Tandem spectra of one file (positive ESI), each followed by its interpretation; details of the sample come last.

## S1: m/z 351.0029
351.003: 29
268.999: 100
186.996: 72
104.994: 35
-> Reads as salt cluster ion (C8H12O8Na5+). Estimated probability 0.88. It comes off at 0.4 min.

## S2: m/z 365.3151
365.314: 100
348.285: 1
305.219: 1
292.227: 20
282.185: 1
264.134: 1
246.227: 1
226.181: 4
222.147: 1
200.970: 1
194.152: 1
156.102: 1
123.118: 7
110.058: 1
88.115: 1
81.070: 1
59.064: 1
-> Ranked ion formulas (unconfirmed): C22H41N2O2+ (53% of fragment height). The first would be C22H40N2O2 as [M+H]+. Under C22H41N2O2+: peaks explained: 292.227 C18H30NO2+, 226.181 C13H24NO2+, 123.118 C9H15+. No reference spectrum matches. It comes off at 0.8 min.

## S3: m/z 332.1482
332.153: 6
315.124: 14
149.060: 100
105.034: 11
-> Likely Diethylene glycol dibenzoate, O=C(OCCOCCOC(=O)c1ccccc1)c1ccccc1 (C18H18O5, [M+NH4]+). Likely class: Benzene and substituted derivatives. Estimated probability 0.87. It comes off at 0.6 min.
Assigned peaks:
m/z 332.153 C18H22NO5+ precursor
m/z 315.124 C18H19O5+ (NH3 lost)
m/z 149.060 C9H9O2+ (*CCOC(=O)c1ccccc1)
m/z 105.034 C7H5O+ benzoyl
Candidates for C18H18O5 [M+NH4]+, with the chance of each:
Diethylene glycol dibenzoate, O=C(OCCOCCOC(=O)c1ccccc1)c1ccccc1 87%
other 13%

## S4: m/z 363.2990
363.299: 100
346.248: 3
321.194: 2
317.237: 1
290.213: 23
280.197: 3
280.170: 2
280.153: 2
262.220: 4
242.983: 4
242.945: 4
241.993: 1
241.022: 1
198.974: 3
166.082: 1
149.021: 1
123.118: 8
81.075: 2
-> Tentative composition C22H39N2O2+. Estimated probability 0.55. It comes off at 0.8 min.
Assigned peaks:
m/z 363.299 C22H39N2O2+ precursor
m/z 290.213 C18H28NO2+ (C4H11N lost)
m/z 123.118 C9H15+
Candidates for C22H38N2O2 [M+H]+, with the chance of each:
CC(C)(C)NC(=O)C1CCC2C3CCC4CC(O)CCN4C3CCC12C 15%
CCOC(=O)C(CCN(CC)CC)(CCN(CC)CC)c1ccccc1 6%
other 79%

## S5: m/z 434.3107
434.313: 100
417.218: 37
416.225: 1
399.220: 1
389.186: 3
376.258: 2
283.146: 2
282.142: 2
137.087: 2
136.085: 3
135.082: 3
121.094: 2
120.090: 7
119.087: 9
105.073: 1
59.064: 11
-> Small ions: 135.082 C9H11O+, 119.087 C9H11+. No formula scored well. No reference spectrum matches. It comes off at 0.6 min.

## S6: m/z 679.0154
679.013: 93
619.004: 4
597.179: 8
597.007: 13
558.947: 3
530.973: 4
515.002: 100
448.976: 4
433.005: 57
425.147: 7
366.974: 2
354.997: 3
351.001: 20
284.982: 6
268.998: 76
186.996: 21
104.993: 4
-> Reads as salt cluster ion (C16H24O16Na9+). Estimated probability 0.87. It comes off at 0.4 min.

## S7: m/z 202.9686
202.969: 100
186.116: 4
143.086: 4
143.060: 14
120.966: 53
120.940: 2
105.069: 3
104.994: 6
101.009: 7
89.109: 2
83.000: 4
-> Reads as salt cluster ion (C4H6O4Na2K+). Estimated probability 0.97. It comes off at 0.4 min.

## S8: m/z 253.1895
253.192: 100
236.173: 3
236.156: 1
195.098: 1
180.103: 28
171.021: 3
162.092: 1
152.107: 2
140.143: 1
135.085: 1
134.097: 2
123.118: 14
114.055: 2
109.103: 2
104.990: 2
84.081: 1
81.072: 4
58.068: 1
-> Tentative composition C14H25N2O2+. Estimated probability 0.81. It comes off at 0.4 min.
Assigned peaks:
m/z 253.192 C14H25N2O2+ precursor
m/z 180.103 C10H14NO2+ (C4H11N lost)
m/z 152.107 C9H14NO+
m/z 140.143 C9H18N+
m/z 134.097 C9H12N+
m/z 123.118 C9H15+
m/z 114.055 C5H8NO2+
m/z 84.081 C5H10N+
Candidates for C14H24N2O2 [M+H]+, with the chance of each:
1-(2,2,6,6-tetramethylpiperidin-4-yl)piperidine-2,6-dione, CC1(C)CC(N2C(=O)CCCC2=O)CC(C)(C)N1 21%
CC1CC(=O)N(C2CC(C)(C)NC(C)(C)C2)C1=O 12%
other 67%

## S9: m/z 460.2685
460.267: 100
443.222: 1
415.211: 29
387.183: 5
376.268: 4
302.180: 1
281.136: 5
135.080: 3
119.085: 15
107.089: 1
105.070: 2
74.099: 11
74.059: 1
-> Tentative composition C26H38NO6+. Estimated probability 0.59. It comes off at 0.5 min.
Assigned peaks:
m/z 460.267 C26H38NO6+ precursor
m/z 415.211 C24H31O6+ (C2H7N lost)
m/z 387.183 C22H27O6+ (C4H11N lost)
m/z 135.080 C9H11O+
m/z 119.085 C9H11+
m/z 105.070 C8H9+

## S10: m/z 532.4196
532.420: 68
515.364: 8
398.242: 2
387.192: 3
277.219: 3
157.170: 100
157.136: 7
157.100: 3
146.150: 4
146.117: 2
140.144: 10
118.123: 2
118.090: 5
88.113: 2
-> Small ions: 157.170 C9H21N2+, 140.144 C9H18N+. No formula scored well. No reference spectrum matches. It comes off at 0.6 min.

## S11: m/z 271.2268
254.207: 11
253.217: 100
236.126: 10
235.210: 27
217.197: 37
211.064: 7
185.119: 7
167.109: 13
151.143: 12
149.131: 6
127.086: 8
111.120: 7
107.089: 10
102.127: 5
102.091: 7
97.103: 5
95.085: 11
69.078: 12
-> Ion C16H31O3+, likely [M+H]+ of C16H30O3; structure open. It comes off at 0.7 min.

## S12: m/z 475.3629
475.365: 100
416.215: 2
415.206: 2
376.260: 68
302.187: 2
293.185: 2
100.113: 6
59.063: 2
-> Small ions: 100.113 C6H14N+. Ranked ion formulas (unconfirmed): C27H47N4O3+ (79% of fragment height). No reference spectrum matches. It comes off at 0.7 min.

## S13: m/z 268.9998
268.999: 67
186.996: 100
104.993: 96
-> Reads as salt cluster ion (C6H9O6Na4+). Estimated probability 0.97. It comes off at 0.4 min.

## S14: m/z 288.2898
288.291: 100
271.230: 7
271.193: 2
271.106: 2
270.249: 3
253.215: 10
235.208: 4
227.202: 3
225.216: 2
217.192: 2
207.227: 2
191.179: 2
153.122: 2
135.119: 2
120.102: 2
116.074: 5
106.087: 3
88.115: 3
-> Small ions: 120.102 C5H14NO2+, 106.087 C4H12NO2+. No formula scored well. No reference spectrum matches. It comes off at 0.8 min.

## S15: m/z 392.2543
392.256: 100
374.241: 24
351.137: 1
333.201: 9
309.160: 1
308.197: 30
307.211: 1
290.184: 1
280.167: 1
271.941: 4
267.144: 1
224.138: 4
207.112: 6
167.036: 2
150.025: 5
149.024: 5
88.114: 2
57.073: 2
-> Ion formula C21H34N3O4+; adduct and structure open. This scan alone may not settle the call. It comes off at 0.9 min.

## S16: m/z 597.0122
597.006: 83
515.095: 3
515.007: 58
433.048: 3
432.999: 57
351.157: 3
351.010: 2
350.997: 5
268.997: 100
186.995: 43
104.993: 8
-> Reads as salt cluster ion (C14H21O14Na8+). Estimated probability 0.87. It comes off at 0.4 min.

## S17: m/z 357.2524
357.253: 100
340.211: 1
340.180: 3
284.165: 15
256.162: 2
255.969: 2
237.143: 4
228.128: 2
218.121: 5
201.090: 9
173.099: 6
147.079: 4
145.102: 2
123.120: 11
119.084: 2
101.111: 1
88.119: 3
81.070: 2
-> Tentative composition C22H33N2O2+. This scan alone may not settle the call. It comes off at 0.5 min.

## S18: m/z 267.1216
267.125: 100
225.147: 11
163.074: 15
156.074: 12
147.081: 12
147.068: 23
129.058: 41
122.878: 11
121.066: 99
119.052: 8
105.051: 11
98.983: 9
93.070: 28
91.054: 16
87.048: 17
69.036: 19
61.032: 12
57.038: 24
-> Tentative composition C14H19O5+. The call may need more than this one scan. It comes off at 0.5 min.

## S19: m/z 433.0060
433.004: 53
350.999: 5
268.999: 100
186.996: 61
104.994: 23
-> Reads as salt cluster ion (C10H15O10Na6+). Estimated probability 0.83. It comes off at 0.4 min.

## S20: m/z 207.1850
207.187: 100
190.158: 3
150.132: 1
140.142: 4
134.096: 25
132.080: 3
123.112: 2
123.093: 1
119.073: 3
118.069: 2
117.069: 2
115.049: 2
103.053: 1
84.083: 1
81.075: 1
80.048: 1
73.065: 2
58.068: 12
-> Tentative composition C13H23N2+. The call may need more than this one scan. Estimated probability 0.78. It comes off at 0.4 min.
Assigned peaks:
m/z 207.187 C13H23N2+ precursor
m/z 134.096 C9H12N+ (C4H11N lost)
m/z 119.073 C8H9N+•
Candidates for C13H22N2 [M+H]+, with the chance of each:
2,2,6,6-tetramethyl-4-pyrrol-1-ylpiperidine, CC1(C)CC(n2cccc2)CC(C)(C)N1 11%
2,2,6,6-tetramethyl-4-(1H-pyrrol-2-yl)piperidine, CC1(C)CC(c2ccc[nH]2)CC(C)(C)N1 5%
other 84%

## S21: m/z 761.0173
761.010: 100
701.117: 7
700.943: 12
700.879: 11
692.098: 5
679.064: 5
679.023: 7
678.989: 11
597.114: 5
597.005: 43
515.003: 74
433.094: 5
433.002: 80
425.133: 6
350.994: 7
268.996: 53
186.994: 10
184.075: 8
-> Reads as salt cluster ion (C18H27O18Na10+). Estimated probability 0.86. It comes off at 0.4 min.

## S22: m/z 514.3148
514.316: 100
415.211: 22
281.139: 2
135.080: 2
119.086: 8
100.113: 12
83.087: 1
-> Ranked ion formulas (unconfirmed): C30H44NO6+ (100% of fragment height). Under C30H44NO6+: fragments: 415.211 C24H31O6+, 281.139 C15H21O5+, 135.080 C9H11O+, 119.086 C9H11+, 100.113 C6H14N+, 83.087 C6H11+. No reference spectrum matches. It comes off at 0.7 min.

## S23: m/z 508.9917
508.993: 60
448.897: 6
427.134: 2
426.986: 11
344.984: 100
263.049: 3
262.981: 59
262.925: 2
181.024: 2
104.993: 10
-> Reads as inorganic or metal-containing ion. Estimated probability 0.80. It comes off at 0.4 min.

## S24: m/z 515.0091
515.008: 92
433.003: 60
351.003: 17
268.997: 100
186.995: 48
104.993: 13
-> Reads as salt cluster ion (C12H18O12Na7+). Estimated probability 0.92. It comes off at 0.4 min.

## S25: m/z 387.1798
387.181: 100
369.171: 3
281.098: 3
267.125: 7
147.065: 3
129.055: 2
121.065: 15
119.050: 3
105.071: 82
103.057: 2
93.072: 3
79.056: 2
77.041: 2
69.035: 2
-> Ion C22H27O6+, likely [M+H]+ of C22H26O6; structure open. Estimated probability 0.90. It comes off at 0.6 min.
Assigned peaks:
m/z 387.181 C22H27O6+ precursor
m/z 121.065 C8H9O+
m/z 105.071 C8H9+
Candidates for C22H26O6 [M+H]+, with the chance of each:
Cc1ccc(C2OC3COC(c4ccc(C)cc4)OC3C(C(O)CO)O2)cc1 51%
Cc1ccc(C2OCC(C3OC(c4ccc(C)cc4)OC3C(O)CO)O2)cc1 5%
Cc1ccc(C2OCC(C(O)C(O)C3COC(c4ccc(C)cc4)O3)O2)cc1 4%
other 40%

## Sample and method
Sample origin: Mus musculus
Health: diabetic
Enos background: +/+
Material: sciatic nerve
Genotype: db/db
Project: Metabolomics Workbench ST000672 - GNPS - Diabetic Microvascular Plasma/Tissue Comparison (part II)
